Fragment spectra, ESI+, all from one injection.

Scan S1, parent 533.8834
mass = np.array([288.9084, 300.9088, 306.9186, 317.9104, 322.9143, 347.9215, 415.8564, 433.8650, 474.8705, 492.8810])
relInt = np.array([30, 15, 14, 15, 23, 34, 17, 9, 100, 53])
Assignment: Reads as inorganic or metal-containing ion. It comes off at 10 s.

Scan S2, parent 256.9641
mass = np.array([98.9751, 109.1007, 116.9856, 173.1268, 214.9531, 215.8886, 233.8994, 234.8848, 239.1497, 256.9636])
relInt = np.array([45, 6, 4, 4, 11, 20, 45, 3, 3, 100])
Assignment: Reads as inorganic or metal-containing ion. This scan alone may not settle the call. It comes off at 12 s.

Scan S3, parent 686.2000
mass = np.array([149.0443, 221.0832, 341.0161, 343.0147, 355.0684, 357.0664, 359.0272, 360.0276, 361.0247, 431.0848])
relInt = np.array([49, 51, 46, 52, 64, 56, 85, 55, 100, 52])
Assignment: Reads as siloxane background ion. It comes off at 24 s.

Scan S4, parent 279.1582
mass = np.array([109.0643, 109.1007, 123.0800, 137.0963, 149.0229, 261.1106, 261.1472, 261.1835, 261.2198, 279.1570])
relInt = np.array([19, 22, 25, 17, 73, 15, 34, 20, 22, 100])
ann = ["C7H9O+", "C8H13+", "C8H11O+", "C9H13O+", "C8H5O3+", "", "C16H21O3+", "", "", "C16H23O4+ precursor"]
Assignment: C16H23O4+; most likely C16H22O4 as [M+H]+. No structure assigned. Class: Benzene and substituted derivatives. It comes off at 90 s.

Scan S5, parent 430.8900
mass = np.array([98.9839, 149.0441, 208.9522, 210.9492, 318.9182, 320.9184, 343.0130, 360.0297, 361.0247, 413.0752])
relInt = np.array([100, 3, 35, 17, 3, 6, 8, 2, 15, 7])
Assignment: Reads as inorganic or metal-containing ion. It comes off at 144 s.

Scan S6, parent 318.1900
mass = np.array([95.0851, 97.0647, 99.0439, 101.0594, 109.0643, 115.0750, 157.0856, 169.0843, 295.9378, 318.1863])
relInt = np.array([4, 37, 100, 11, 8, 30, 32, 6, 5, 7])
ann = ["", "C6H9O+", "C5H7O2+", "C5H9O2+", "C7H9O+", "C6H11O2+", "C8H13O3+", "", "", ""]
Assignment: C15H28NO6+; most likely C15H24O6 as [M+NH4]+. No structure assigned. It comes off at 147 s.

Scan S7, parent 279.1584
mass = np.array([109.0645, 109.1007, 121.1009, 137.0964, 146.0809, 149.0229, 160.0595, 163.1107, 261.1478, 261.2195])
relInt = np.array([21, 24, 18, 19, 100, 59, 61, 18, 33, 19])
ann = ["C7H9O+", "C8H13+", "C9H13+", "C9H13O+", "", "C8H5O3+", "", "C11H15O+", "C16H21O3+", ""]
Assignment: The ion is C16H23O4+. It comes off at 153 s.

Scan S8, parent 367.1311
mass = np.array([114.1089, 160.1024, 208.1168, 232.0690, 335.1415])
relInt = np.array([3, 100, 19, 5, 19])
ann = ["", "", "C8H18NO5+", "", ""]
Assignment: Tentatively COC(=O)C(NC(=O)Cc1ccccc1)C1NC(C(=O)O)C(C)(C)S1 (C17H22N2O5S, [M+H]+). This scan alone may not settle the call. It comes off at 157 s.
Candidates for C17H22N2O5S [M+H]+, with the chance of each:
- COC(=O)C(NC(=O)Cc1ccccc1)C1NC(C(=O)O)C(C)(C)S1: 67%
- none of these: 33%

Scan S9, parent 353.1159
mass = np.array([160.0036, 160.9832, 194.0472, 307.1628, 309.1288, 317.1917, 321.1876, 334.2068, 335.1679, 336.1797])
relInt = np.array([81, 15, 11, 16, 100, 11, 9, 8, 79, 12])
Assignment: The ion is C16H21N2O5S+. This scan alone may not settle the call. It comes off at 161 s.

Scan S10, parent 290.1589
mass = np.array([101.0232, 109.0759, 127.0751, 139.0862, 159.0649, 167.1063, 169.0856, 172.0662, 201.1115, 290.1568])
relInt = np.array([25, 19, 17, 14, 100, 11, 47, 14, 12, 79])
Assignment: Small ions: 127.0751 C7H11O2+, 109.0759 C6H9N2+, 101.0232 C4H5O3+. Ranked ion formulas (unconfirmed): C13H24NO6+ (65% of fragment height). It comes off at 161 s.

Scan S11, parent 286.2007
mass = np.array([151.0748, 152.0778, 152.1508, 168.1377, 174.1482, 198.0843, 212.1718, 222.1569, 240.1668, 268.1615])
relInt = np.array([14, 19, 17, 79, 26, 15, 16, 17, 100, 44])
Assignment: Ion formula probably C15H28NO4+. This scan alone may not settle the call. It comes off at 166 s.

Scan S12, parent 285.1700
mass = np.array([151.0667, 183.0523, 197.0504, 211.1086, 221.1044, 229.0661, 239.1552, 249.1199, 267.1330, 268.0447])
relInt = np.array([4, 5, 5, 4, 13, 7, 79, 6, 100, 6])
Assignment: Ion formula probably C15H25O5+. This scan alone may not settle the call. Much of the strong signal is not assigned to this ion. It comes off at 168 s.

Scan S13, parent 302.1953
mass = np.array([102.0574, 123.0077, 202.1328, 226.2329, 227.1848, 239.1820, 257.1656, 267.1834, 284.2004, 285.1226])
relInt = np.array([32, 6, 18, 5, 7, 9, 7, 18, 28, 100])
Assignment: The ion is C15H28NO5+. This scan alone may not settle the call. Much of the strong signal is not assigned to this ion. It comes off at 171 s.

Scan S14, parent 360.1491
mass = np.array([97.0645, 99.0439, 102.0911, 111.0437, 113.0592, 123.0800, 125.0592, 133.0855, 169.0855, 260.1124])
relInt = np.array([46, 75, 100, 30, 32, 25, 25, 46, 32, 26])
ann = ["C6H9O+", "C5H7O2+", "C5H12NO+", "C6H7O2+", "C6H9O2+", "C8H11O+", "C7H9O2+", "C6H13O3+", "C9H13O3+", "C11H18NO6+"]
Assignment: Ion formula probably C12H26NO11+. Another ion of the same compound would help confirm this. It comes off at 173 s.

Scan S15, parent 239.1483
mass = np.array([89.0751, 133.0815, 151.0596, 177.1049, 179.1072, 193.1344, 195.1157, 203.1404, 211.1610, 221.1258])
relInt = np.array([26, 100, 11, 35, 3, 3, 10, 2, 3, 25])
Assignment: The ion is C10H23O6+. This scan alone may not settle the call. Much of the strong signal is not assigned to this ion. It comes off at 180 s.

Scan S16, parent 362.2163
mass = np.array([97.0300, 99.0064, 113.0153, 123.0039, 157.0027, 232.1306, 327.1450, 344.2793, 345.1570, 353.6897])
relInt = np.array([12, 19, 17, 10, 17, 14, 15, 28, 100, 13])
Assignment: The ion is C17H32NO7+. This scan alone may not settle the call. Much of the strong signal is not assigned to this ion. It comes off at 184 s.

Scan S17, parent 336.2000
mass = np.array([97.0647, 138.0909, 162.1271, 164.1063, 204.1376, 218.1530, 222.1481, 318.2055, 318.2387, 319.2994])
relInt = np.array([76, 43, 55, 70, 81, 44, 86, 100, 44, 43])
ann = ["C6H9O+", "C8H12NO+", "C11H16N+", "C10H14NO+", "C13H18NO+", "C14H20NO+", "C13H20NO2+", "", "", ""]
Assignment: Ion formula probably C15H30NO7+. Another ion of the same compound would help confirm this. It comes off at 184 s.

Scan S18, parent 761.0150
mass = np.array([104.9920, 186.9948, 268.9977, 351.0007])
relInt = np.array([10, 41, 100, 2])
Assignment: Probably not a sample metabolite as such: salt cluster ion, C18H27O18Na10+. It comes off at 190 s.

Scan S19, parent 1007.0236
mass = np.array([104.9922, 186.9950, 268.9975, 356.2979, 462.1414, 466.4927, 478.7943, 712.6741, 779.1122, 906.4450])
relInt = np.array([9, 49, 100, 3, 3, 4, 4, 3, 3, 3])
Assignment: Probably not a sample metabolite as such: salt cluster ion, C24H36O24Na13+. It comes off at 192 s.

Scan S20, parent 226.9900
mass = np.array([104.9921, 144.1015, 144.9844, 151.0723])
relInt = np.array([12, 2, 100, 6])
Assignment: Probably not a sample metabolite as such: salt cluster ion, C4H7O5Na4+. It comes off at 194 s.

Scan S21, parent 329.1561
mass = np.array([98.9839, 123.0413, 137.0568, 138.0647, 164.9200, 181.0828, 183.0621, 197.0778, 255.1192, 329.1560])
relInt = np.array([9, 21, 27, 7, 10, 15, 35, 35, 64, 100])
ann = ["", "C5H8NaO2+", "C6H10NaO2+", "", "", "C8H14NaO3+", "C7H12NaO4+", "C8H14NaO4+", "C11H20NaO5+", "C14H26NaO7+ precursor"]
Assignment: C14H26NaO7+; most likely C14H26O7 as [M+Na]+. No structure assigned. This scan alone may not settle the call. It comes off at 195 s.

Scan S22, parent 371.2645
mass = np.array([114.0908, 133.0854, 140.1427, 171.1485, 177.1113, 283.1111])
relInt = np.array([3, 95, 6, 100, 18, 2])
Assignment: Small ions: 140.1427 C9H18N+. Ranked ion formulas (unconfirmed): C18H35N4O4+ (71% of fragment height). It comes off at 225 s.

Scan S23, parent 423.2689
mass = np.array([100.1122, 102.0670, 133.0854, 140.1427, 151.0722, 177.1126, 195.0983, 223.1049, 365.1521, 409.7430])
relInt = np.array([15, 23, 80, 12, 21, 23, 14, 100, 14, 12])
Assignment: Small ions: 140.1427 C9H18N+, 100.1122 C6H14N+. Ranked ion formulas (unconfirmed): C19H39N2O8+ (47% of fragment height). It comes off at 229 s.

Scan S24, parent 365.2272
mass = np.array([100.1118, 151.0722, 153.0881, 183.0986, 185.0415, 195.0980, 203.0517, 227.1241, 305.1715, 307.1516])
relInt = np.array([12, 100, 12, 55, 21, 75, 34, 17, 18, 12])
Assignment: Small ions: 100.1118 C6H14N+. It comes off at 230 s.

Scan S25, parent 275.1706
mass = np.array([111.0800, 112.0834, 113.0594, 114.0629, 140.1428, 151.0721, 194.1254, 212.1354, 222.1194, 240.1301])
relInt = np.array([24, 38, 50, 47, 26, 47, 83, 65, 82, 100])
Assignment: Small ions: 140.1428 C9H18N+. It comes off at 232 s.

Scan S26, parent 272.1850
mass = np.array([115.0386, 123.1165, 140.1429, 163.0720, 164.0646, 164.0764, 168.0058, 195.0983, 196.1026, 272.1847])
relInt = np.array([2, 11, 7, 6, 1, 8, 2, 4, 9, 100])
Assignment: Ion formula probably C14H26NO4+. Another ion of the same compound would help confirm this. It comes off at 235 s.

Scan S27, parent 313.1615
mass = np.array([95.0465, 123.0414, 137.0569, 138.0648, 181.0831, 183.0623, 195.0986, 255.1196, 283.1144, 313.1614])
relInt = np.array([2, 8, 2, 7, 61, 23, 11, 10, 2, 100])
ann = ["", "C5H8NaO2+", "", "", "C8H14NaO3+", "C7H12NaO4+", "C9H16NaO3+", "C11H20NaO5+", "", "C14H26NaO6+ precursor"]
Assignment: C14H26NaO6+; most likely C14H26O6 as [M+Na]+. No structure assigned. It comes off at 236 s.

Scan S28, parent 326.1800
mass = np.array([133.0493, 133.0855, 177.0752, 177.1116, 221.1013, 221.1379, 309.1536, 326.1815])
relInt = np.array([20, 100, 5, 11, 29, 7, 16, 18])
ann = ["C5H9O4+", "C6H13O3+", "C7H13O5+", "C8H17O4+", "C9H17O6+", "C10H21O5+", "C13H25O8+", "C13H28NO8+ precursor"]
Assignment: Tentatively 1,3,6,9,12,15,18-heptaoxacycloicosan-2-one, O=C1OCCOCCOCCOCCOCCOCCO1 (C13H24O8, [M+NH4]+). It comes off at 237 s.
Candidates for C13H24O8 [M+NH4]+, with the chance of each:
- 1,3,6,9,12,15,18-heptaoxacycloicosan-2-one, O=C1OCCOCCOCCOCCOCCOCCO1: 70%
- 1,4,7,10,13,16-hexaoxacyclooctadecane-2-carboxylic acid, O=C(O)C1COCCOCCOCCOCCOCCO1: 5%
- none of these: 25%

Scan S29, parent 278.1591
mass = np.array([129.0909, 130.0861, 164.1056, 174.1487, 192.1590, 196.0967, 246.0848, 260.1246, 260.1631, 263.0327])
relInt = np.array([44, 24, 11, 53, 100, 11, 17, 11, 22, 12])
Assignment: Precursor loses C3H2O3 to 192.1590. Ranked ion formulas (unconfirmed): C12H24NO6+ (52% of fragment height). Assuming C12H24NO6+: assigned ions: 196.0967 C10H14NO3+, 192.1590 C9H22NO3+, 174.1487 C9H20NO2+, 164.1056 C10H14NO+, 130.0861 C6H12NO2+, 129.0909 C7H13O2+. It comes off at 241 s.

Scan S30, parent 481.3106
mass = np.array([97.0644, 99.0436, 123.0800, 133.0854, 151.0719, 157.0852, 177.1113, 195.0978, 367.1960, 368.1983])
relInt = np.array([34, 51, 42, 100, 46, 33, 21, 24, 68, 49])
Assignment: No confident match or formula. It comes off at 248 s.

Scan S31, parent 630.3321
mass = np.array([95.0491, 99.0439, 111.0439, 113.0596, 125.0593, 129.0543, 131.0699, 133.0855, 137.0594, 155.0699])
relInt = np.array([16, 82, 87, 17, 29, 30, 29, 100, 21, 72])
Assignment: Ranked ion formulas (unconfirmed): C27H52NO15+ (100% of fragment height). If right, neutral C27H48O15, [M+NH4]+. Assuming C27H52NO15+: main product ions: 155.0699 C8H11O3+, 137.0594 C8H9O2+, 133.0855 C6H13O3+, 131.0699 C6H11O3+, 129.0543 C6H9O3+, 125.0593 C7H9O2+, 113.0596 C6H9O2+, 111.0439 C6H7O2+, 99.0439 C5H7O2+, 95.0491 C6H7O+. It comes off at 257 s.

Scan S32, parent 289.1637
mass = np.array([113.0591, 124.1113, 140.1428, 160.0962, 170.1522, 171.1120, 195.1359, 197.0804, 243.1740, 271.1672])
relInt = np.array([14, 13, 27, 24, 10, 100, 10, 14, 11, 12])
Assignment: Ion formula probably C14H25O6+. The call may need more than this one scan. It comes off at 258 s.

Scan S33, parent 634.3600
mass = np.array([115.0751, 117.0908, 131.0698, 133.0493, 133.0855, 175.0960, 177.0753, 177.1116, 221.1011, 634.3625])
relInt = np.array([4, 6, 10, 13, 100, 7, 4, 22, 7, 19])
ann = ["", "C6H13O2+", "C6H11O3+", "C5H9O4+", "C6H13O3+", "C8H15O4+", "", "C8H17O4+", "C9H17O6+", "C27H56NO15+ precursor"]
Assignment: C27H56NO15+; most likely C27H52O15 as [M+NH4]+. No structure assigned. It comes off at 261 s.
Candidates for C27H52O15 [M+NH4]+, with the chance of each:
- C=COCCOCCOCCOCCOCCOCCOCCOCCOCCOCCOCCOCCOC(=O)O (in silico): 9%
- CC(=O)OCCOCCOCCOCCOCCOCCOCCOCCOCCOCCOCCOCCC(=O)O: 3%
- C=COC(=O)OCCOCCOCCOCCOCCOCCOCCOCCOCCOCCOCCOCCO (in silico): 3%
- none of these: 85%

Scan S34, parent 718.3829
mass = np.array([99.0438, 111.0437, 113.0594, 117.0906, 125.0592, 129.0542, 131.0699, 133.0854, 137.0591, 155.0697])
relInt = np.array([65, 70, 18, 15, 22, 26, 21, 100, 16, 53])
ann = ["C5H7O2+", "C6H7O2+", "C6H9O2+", "C6H13O2+", "C7H9O2+", "C6H9O3+", "C6H11O3+", "C6H13O3+", "C8H9O2+", "C8H11O3+"]
Assignment: C31H60NO17+; most likely C31H56O17 as [M+NH4]+. No structure assigned. It comes off at 264 s.

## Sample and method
Source: Homo sapiens
Instrument: LTQ Orbitrap Velos
Study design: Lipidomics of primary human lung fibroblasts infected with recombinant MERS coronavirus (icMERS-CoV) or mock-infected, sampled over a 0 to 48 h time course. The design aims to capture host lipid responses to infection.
Treatment: mock infection (control)
Material: primary lung fibroblasts
Method: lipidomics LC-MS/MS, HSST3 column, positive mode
Time: 0 h
Data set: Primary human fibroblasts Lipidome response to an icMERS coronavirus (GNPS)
